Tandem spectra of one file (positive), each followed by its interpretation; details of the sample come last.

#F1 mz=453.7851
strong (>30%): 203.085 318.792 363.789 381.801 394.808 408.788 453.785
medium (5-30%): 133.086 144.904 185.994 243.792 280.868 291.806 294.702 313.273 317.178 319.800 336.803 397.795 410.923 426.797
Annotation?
Reads as inorganic or metal-containing ion. Observed at 4.8 min. Energy setting: 21.

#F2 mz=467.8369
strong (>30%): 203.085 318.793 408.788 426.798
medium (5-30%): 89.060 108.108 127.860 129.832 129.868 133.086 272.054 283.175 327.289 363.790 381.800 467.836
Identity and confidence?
Reads as inorganic or metal-containing ion. The spectrum may be mixed. Observed at 4.8 min. Energy setting: 21.

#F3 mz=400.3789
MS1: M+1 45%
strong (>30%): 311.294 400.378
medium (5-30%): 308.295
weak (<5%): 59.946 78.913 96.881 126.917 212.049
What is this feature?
Best ion formula, uncertain: C24H50NO3+. Observed at 4.9 min. Energy setting: 21.
Candidates for C24H46O3 [M+NH4]+, with the chance of each: Lauric anhydride, CCCCCCCCCCCC(=O)OC(=O)CCCCCCCCCCC 0.30; none of these 0.70

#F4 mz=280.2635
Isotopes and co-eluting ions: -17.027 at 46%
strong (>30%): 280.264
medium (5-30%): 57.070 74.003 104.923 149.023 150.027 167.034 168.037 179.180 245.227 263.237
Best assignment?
Precursor loses NH3 to 263.237, H2O + NH3 to 245.227. Fragment formulas: 263.237 C18H31O+, 245.227 C18H29+, 179.180 C13H23+, 57.070 C4H9+. The ion is C18H34NO+. Observed at 4.9 min. Energy setting: 21.

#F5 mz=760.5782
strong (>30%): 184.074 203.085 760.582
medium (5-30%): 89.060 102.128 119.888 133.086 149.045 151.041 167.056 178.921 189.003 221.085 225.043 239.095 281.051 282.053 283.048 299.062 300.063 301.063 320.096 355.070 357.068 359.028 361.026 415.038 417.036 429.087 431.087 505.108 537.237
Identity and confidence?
Unassigned. The spectrum may be mixed. Observed at 4.9 min. Energy setting: 21.

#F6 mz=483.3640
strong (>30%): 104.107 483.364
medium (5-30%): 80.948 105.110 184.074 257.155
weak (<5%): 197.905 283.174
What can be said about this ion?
A weak lead: LPC O-16:0, C24H52NO6P, [M+H]+. The selected precursor is its M+1 isotope peak. Observed at 4.9 min. Energy setting: 21.

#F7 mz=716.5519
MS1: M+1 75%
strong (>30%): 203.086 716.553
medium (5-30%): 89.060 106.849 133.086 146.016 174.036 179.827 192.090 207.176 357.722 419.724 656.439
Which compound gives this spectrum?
Likely formula C36H74O12 ([M+NH4]+, ion C36H78NO12+). Class: Organooxygen compounds. This scan alone may not settle the call. Observed at 4.9 min. Energy setting: 21.
Candidates for C36H74O12 [M+NH4]+, with the chance of each: CCCCCCCCCCCCCCOCCOCCOCCOCCOCCOCCOCCOCCOCCOCCOCCO 0.33; none of these 0.67

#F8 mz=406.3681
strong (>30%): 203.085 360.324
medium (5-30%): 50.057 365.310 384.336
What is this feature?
Best ion formula, uncertain: C26H48NO2+. The spectrum may be mixed. Observed at 5.0 min. Energy setting: 21.

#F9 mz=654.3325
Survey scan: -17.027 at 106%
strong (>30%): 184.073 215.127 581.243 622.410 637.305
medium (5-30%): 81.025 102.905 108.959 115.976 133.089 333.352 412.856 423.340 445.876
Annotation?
Precursor loses NH3 to 637.305. Best ion formula, uncertain: C33H54NO8P2+. This spectrum alone may not be enough to confirm it. Observed at 5.1 min. Energy setting: 21.

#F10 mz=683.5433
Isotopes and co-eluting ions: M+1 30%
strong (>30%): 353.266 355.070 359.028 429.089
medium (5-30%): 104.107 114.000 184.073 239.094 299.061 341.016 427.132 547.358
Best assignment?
Reads as siloxane background ion. Observed at 5.2 min. Energy setting: 21.

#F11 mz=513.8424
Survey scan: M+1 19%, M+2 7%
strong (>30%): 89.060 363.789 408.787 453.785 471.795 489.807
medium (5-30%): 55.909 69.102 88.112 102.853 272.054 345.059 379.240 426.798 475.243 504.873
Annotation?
Reads as inorganic or metal-containing ion. Observed at 5.2 min. Energy setting: 21.

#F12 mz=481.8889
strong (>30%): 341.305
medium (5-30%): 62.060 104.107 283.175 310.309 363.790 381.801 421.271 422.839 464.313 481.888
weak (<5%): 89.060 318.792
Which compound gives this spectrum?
No annotation. The spectrum may be mixed. Observed at 5.2 min. Energy setting: 21.

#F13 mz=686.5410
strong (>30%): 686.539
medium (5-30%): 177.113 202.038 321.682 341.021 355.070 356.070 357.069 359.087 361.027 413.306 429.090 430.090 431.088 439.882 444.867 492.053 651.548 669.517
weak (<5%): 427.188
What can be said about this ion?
The ion is C35H76NO11+. This scan alone may not settle the call. The spectrum may be mixed. Observed at 5.2 min. Energy setting: 21.

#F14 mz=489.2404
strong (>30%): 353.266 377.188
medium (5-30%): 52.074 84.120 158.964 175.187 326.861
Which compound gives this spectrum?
Candidate ion formulas, none certain: C22H43NaO6PS+ (53% of fragment height). Observed at 5.2 min. Energy setting: 21.

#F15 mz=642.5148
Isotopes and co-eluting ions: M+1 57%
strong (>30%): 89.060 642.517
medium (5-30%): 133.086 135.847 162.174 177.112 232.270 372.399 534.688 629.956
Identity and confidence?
Fragment formulas: 177.112 C8H17O4+, 133.086 C6H13O3+, 89.060 C4H9O2+. Likely formula C33H68O10 ([M+NH4]+, ion C33H72NO10+). Observed at 5.2 min. Energy setting: 21.
Candidates for C33H68O10 [M+NH4]+, with the chance of each: CCCCCCCCCCCCCCCOCCOCCOCCOCCOCCOCCOCCOCCOCCO 0.20; none of these 0.80

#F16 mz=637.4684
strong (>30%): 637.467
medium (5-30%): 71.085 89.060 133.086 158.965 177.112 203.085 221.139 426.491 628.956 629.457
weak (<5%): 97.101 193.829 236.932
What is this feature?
Candidate ion formulas, none certain: C37H65O8+ (62% of fragment height). The spectrum may be mixed. Observed at 5.4 min. Energy setting: 21.

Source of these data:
Organism: Homo sapiens; human cytomegalovirus
Acquired on: Thermo Orbitrap Exploris 240
Preparation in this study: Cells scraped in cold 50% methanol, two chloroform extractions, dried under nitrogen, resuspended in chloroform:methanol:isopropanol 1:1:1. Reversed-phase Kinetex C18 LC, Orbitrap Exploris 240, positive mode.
Time: 72 hours post infection
Material: cultured primary fibroblast cells
Treatment: HCMV infection with vehicle (water)
Method: positive mode, reversed phase C18
Strain: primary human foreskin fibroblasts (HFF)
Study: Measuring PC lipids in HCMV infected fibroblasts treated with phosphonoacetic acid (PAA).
